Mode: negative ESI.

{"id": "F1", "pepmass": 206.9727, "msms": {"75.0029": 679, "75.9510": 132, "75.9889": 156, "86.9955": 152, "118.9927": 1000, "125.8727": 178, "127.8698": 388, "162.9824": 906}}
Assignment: Reads as inorganic or metal-containing ion. A better scan would help confirm this. (p = 0.78). RT = 292 s CE 35.

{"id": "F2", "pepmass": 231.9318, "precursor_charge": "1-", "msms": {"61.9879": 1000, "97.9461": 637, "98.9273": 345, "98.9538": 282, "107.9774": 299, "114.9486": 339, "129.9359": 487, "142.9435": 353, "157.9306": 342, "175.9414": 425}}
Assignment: Reads as inorganic or metal-containing ion. (p = 0.80). RT = 277 s CE 35.

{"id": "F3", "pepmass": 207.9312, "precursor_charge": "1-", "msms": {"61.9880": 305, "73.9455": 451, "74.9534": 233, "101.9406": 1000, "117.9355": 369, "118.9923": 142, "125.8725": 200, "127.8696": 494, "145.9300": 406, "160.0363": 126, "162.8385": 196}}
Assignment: Reads as inorganic or metal-containing ion. (p = 0.80). RT = 285 s CE 35.

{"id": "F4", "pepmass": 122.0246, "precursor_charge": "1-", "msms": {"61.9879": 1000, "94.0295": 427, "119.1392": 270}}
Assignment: The ion is C6H4NO2-. A better scan would help confirm this. Much of the strong signal is not assigned to this ion. RT = 293 s CE 35.

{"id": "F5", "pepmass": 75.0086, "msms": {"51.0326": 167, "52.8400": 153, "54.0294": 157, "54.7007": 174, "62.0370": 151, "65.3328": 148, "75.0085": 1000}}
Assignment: The ion is C2H3O3-. A better scan would help confirm this. RT = 269 s CE 35.

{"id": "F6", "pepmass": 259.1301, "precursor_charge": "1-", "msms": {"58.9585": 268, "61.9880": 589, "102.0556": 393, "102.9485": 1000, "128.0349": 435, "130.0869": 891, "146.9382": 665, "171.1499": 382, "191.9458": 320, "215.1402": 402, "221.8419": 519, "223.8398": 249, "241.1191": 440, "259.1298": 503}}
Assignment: The ion is C11H19N2O5-. (p = 1.00) The spectrum may be mixed. RT = 284 s CE 35.
Peaks:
  102.0556 = C4H8NO2- (loss of C7H11NO3)
  128.0349 = C5H6NO3- (loss of C6H13NO2)
  130.0869 = C6H12NO2- (loss of C5H7NO3)
  171.1499 = C9H19N2O- (loss of C2O4)
  215.1402 = C10H19N2O3- (loss of CO2)
  241.1191 = C11H17N2O4- (loss of H2O)
  259.1298 = C11H19N2O5- (precursor)

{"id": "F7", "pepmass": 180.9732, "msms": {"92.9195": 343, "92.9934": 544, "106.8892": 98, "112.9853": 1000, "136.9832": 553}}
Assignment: Reads as inorganic or metal-containing ion. (p = 0.80). RT = 279 s CE 35.

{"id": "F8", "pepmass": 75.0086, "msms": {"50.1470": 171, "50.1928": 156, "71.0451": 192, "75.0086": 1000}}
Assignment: The ion is C2H3O3-. A better scan would help confirm this. RT = 274 s CE 35.

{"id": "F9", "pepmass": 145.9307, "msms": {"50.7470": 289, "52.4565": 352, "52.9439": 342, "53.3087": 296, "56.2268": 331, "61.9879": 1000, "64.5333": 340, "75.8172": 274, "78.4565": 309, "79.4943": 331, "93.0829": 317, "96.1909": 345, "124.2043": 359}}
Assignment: Reads as inorganic or metal-containing ion. A better scan would help confirm this. (p = 0.78). RT = 292 s CE 35.

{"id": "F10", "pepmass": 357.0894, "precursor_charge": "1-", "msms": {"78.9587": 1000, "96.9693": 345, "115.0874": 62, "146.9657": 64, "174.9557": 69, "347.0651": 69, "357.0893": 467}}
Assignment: Likely Phosphopantetheine, CC(C)(COP(=O)(O)O)C(O)C(=O)NCCC(=O)NCCS (C11H23N2O7PS, [M-H]-). (p = 0.79). RT = 295 s CE 35.
Possible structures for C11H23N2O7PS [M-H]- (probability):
  0.79 Phosphopantetheine, CC(C)(COP(=O)(O)O)C(O)C(=O)NCCC(=O)NCCS
  0.21 not listed
Peaks:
  78.9587 = O3P- metaphosphate
  96.9693 = H2O4P- dihydrogen phosphate
  115.0874 = C5H11N2O-
  174.9557 = C3N2O5P- (loss of C8H22O2S)
  357.0893 = C11H22N2O7PS- (precursor)

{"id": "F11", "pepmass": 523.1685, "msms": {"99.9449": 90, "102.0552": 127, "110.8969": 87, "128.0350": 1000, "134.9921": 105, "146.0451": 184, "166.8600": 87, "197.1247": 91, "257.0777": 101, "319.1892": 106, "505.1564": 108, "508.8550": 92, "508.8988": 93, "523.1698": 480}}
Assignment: Likely formula C22H28N4O11 ([M-H]-, ion C22H27N4O11-). A better scan would help confirm this. (p = 0.86). RT = 282 s CE 35.
Possible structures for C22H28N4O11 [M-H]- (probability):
  0.39 Nc1ccc(C(=O)NC(CCC(=O)NC(CCC(=O)NC(CCC(=O)O)C(=O)O)C(=O)O)C(=O)O)cc1
  0.03 Nc1ccc(C(=O)NC(CCC(=O)O)C(=O)NC(CCC(=O)O)C(=O)NC(CCC(=O)O)C(=O)O)cc1
  0.58 not listed
Peaks:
  102.0552 = C4H8NO2-
  128.0350 = C5H6NO3-
  146.0451 = C5H8NO4-
  197.1247 = C5H17N4O4-
  257.0777 = C10H13N2O6-
  505.1564 = C22H25N4O10- (loss of H2O)
  523.1698 = C22H27N4O11- (precursor)

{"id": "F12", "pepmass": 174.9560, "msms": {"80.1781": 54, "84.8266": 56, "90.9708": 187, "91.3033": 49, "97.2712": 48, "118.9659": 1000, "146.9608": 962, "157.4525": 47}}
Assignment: Likely calcium adduct ion: CaC3H3O6-. (p = 0.89). RT = 278 s CE 35.

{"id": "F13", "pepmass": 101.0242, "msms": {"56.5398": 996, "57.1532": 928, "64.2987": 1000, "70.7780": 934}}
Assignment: Tentative composition C4H5O3-. May be an in-source fragment. Much of the strong signal is not assigned to this ion. RT = 293 s CE 35.

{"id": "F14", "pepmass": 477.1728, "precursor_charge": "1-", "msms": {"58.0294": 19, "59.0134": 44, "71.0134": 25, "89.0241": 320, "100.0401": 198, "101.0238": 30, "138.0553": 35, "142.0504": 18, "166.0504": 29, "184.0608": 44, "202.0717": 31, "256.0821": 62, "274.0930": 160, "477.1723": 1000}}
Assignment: Tentatively (NAG)(anNAM)-None, CC(=O)NC1C(OC2C3COC(O3)C(NC(C)=O)C2OC(C)C(=O)O)OC(CO)C(O)C1O (C19H30N2O12, [M-H]-). (p = 0.65). RT = 273 s CE 35.
Possible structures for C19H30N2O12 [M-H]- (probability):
  0.65 (NAG)(anNAM)-None, CC(=O)NC1C(OC2C3COC(O3)C(NC(C)=O)C2OC(C)C(=O)O)OC(CO)C(O)C1O
  0.35 not listed
Peaks:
  58.0294 = C2H4NO-
  59.0134 = C2H3O2-
  71.0134 = C3H3O2-
  89.0241 = C3H5O3-
  100.0401 = C4H6NO2-
  101.0238 = C4H5O3-
  138.0553 = C7H8NO2-
  142.0504 = C6H8NO3-
  166.0504 = C8H8NO3-
  184.0608 = C8H10NO4-
  202.0717 = C8H12NO5-
  256.0821 = C11H14NO6-
  274.0930 = C11H16NO7-
  477.1723 = C19H29N2O12- (precursor)

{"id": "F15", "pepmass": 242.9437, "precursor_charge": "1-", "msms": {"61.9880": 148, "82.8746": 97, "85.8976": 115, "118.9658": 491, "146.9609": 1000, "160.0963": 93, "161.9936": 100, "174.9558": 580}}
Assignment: Reads as inorganic or metal-containing ion. A better scan would help confirm this. (p = 0.78). RT = 272 s CE 35.

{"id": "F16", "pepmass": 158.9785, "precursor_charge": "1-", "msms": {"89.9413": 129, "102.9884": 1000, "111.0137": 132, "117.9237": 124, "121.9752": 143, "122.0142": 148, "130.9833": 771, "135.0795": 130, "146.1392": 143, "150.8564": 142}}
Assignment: Likely magnesium adduct ion: MgC3H3O6-. A better scan would help confirm this. (p = 0.84). RT = 294 s CE 35.

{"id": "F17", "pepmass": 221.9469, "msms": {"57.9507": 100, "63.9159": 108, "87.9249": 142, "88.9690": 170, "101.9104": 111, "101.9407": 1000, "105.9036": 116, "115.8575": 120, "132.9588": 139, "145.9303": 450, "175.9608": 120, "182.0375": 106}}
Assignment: Reads as inorganic or metal-containing ion. (p = 0.80). RT = 294 s CE 35.

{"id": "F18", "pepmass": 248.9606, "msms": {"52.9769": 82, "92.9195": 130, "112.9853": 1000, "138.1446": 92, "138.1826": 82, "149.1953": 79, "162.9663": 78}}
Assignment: Reads as inorganic or metal-containing ion. (p = 0.65). RT = 274 s CE 35.

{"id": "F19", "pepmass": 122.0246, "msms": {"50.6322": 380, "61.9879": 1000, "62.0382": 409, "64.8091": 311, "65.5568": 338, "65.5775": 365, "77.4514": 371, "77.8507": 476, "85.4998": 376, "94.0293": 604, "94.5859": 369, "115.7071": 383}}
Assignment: The ion is C6H4NO2-. Much of the strong signal is not assigned to this ion. RT = 288 s CE 35.

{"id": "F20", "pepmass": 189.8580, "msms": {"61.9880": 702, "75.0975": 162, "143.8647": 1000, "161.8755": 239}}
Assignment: Reads as inorganic or metal-containing ion. A better scan would help confirm this. (p = 0.78). RT = 288 s CE 35.

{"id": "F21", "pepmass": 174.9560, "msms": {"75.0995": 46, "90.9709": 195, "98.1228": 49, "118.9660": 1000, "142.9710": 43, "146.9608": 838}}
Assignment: Likely calcium adduct ion: CaC3H3O6-. (p = 0.89). RT = 294 s CE 35.

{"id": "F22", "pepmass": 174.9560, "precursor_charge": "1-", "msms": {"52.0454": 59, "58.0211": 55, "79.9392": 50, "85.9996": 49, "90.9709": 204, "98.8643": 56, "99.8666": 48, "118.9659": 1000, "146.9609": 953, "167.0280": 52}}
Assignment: Likely calcium adduct ion: CaC3H3O6-. (p = 0.89). RT = 273 s CE 35.

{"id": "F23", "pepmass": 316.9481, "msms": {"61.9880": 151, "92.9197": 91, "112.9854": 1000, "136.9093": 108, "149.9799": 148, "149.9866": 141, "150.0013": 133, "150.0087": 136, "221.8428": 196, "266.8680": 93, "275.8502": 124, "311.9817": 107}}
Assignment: Reads as inorganic or metal-containing ion. (p = 0.80). RT = 283 s CE 35.

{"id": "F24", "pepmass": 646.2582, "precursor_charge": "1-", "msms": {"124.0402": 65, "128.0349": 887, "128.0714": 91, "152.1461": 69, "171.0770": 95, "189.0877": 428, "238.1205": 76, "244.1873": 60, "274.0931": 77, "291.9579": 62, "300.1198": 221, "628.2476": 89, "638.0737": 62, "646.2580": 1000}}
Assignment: Tentatively CC(=O)NC1C2OCC(O2)C(O)C1OC(C)C(=O)NC(C)C(=O)NC(CCC(=O)NC(CCCC(N)C(=O)O)C(=O)O)C(=O)O or a related isomer (C26H41N5O14, [M-H]-). Likely class: Carboxylic acids and derivatives. (p = 0.52). RT = 285 s CE 35.
Possible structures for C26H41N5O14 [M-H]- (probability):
  0.52 CC(=O)NC1C2OCC(O2)C(O)C1OC(C)C(=O)NC(C)C(=O)NC(CCC(=O)NC(CCCC(N)C(=O)O)C(=O)O)C(=O)O
  0.09 CC(=O)NC1C2OCC(O2)C(O)C1OC(C)C(=O)NC(C)C(=O)NC(CCC(=O)O)C(=O)NC(CCCC(N)C(=O)O)C(=O)O
  0.39 not listed
Peaks:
  124.0402 = C6H6NO2-
  128.0349 = C5H6NO3-
  128.0714 = C6H10NO2-
  171.0770 = C7H11N2O3-
  189.0877 = C7H13N2O4-
  274.0931 = C11H16NO7-
  300.1198 = C12H18N3O6-
  628.2476 = C26H38N5O13- (loss of H2O)
  646.2580 = C26H40N5O14- (precursor)

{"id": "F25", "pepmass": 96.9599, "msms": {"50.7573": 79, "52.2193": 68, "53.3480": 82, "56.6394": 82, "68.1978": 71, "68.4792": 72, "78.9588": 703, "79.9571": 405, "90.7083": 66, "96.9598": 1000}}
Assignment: Reads as inorganic or metal-containing ion. A better scan would help confirm this. (p = 0.78). RT = 290 s CE 35.

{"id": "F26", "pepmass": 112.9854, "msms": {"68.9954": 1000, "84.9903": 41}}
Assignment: Tentatively Trifluoroacetic acid, O=C(O)C(F)(F)F (C2HF3O2, [M-H]-). (p = 0.51). RT = 292 s CE 35.
Possible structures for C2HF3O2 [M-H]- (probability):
  0.51 Trifluoroacetic acid, O=C(O)C(F)(F)F
  0.49 not listed
Peaks:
  68.9954 = CF3- (loss of CO2)
  84.9903 = CF3O- (loss of CO)

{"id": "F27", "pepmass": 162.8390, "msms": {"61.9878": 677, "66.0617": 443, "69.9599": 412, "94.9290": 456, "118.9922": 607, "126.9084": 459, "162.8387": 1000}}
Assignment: Reads as inorganic or metal-containing ion. (p = 0.65). RT = 296 s CE 35.

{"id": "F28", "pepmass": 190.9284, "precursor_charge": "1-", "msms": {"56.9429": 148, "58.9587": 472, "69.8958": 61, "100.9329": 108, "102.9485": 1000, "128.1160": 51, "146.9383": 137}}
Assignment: Reads as inorganic or metal-containing ion. (p = 0.80). RT = 271 s CE 35.

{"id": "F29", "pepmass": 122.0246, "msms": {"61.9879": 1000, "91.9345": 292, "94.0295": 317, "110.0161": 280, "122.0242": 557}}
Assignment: Tentative composition C6H4NO2-. A better scan would help confirm this. Much of the strong signal is not assigned to this ion. RT = 272 s CE 35.

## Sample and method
Source: Vibrio cholerae
Acquired on: Thermo Fusion Orbitrap
Sample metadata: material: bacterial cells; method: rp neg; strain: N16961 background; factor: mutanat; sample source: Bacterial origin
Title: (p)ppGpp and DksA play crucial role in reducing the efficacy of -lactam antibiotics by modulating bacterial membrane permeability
